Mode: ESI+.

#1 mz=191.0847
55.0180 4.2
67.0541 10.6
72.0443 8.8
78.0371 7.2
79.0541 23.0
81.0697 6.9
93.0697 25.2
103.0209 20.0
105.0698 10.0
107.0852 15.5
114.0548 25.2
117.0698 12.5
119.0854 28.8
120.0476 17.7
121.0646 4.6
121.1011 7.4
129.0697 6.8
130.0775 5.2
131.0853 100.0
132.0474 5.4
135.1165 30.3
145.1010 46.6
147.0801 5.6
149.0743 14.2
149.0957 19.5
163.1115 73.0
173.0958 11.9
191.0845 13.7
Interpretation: Composition C7H15N2O2S+; not identified further. A better scan would help confirm this. tR 244 s.

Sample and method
Sample origin: Mus musculus
MS platform: Q Exactive
Run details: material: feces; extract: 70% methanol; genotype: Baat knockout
Dataset: BAAT knockout mouse metabolome
Accession: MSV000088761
